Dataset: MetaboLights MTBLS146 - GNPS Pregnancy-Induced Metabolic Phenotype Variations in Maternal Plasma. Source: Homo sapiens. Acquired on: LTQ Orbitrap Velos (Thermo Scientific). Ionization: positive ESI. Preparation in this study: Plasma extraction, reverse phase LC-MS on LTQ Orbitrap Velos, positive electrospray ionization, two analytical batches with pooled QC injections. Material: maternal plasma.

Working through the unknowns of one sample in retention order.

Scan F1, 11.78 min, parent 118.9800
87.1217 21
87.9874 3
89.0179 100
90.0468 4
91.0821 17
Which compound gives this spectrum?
Likely inorganic or metal-containing ion. This scan alone may not settle the call.

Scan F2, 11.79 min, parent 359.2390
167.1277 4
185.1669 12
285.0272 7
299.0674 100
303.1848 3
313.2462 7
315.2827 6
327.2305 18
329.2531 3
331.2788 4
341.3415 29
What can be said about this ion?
Likely siloxane background ion. This scan alone may not settle the call.

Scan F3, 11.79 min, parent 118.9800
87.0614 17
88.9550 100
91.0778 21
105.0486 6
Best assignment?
Likely inorganic or metal-containing ion. This scan alone may not settle the call.

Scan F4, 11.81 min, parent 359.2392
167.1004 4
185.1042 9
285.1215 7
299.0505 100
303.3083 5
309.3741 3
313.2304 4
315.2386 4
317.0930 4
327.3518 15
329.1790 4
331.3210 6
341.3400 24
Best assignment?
Likely siloxane background ion. This scan alone may not settle the call.

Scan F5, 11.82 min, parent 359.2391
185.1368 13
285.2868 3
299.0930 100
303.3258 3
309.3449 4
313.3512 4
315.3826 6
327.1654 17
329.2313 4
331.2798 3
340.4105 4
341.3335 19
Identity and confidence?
Likely siloxane background ion. This scan alone may not settle the call.

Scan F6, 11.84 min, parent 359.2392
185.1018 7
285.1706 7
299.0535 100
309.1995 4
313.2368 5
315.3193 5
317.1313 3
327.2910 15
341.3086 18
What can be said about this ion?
Likely siloxane background ion. This scan alone may not settle the call.

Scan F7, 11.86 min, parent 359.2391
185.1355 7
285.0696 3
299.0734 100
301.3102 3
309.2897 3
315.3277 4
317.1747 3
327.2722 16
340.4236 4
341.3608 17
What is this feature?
Likely siloxane background ion. This scan alone may not settle the call.

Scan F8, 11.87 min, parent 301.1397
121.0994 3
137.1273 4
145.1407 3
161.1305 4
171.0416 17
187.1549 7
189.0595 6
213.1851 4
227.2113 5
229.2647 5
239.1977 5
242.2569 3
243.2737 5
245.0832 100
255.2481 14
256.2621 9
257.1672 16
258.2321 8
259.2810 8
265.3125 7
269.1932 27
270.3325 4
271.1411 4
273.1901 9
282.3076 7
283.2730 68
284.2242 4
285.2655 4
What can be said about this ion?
Ion formula probably C16H22NaO4+. Another ion of the same compound would help confirm this. Much of the strong signal is not assigned to this ion.

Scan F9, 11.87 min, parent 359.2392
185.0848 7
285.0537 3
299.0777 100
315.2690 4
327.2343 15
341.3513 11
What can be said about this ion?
Likely siloxane background ion. This scan alone may not settle the call.

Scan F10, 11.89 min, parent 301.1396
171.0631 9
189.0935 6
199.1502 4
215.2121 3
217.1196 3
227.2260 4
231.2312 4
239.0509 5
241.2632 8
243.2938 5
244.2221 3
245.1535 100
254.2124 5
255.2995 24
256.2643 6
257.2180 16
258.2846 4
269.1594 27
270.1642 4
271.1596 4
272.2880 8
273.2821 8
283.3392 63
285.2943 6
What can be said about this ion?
Ion formula probably C16H22NaO4+. Another ion of the same compound would help confirm this. Much of the strong signal is not assigned to this ion.

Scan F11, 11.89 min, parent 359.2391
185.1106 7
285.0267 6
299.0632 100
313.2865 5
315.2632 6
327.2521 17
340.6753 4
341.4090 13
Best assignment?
Likely siloxane background ion. This scan alone may not settle the call.

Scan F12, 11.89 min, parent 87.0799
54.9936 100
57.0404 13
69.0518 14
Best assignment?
Ion formula probably C5H11O+. This scan alone may not settle the call. Much of the strong signal is not assigned to this ion.

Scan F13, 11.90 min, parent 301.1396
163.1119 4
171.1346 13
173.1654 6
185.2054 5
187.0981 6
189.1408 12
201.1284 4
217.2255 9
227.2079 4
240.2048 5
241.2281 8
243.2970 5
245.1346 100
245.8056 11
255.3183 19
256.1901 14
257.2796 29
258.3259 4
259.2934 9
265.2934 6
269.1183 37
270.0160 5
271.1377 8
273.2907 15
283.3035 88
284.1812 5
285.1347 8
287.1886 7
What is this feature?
Ion formula probably C16H22NaO4+. Another ion of the same compound would help confirm this. Much of the strong signal is not assigned to this ion.

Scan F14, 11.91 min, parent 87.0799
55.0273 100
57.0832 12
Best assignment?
Ion formula probably C5H11O+. This scan alone may not settle the call. Much of the strong signal is not assigned to this ion.

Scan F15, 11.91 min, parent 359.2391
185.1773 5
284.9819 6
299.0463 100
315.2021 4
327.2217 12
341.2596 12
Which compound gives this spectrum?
Likely siloxane background ion. This scan alone may not settle the call.

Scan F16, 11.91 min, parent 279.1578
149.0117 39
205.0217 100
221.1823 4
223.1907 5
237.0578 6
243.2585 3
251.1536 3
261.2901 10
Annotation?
Ion formula probably C16H23O4+. This scan alone may not settle the call. Much of the strong signal is not assigned to this ion.

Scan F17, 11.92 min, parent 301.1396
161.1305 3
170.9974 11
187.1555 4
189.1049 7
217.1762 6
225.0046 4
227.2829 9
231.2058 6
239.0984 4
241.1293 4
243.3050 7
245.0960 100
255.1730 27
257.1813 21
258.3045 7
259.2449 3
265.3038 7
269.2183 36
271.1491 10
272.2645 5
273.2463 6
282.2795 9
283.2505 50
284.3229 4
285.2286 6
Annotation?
Ion formula probably C16H22NaO4+. Another ion of the same compound would help confirm this. Much of the strong signal is not assigned to this ion.

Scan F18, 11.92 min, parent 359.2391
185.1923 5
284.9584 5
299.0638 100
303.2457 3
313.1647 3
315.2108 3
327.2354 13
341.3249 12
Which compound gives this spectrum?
Likely siloxane background ion.

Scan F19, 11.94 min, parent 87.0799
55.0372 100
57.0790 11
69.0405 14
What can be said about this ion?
Ion formula probably C5H11O+. This scan alone may not settle the call. Much of the strong signal is not assigned to this ion.
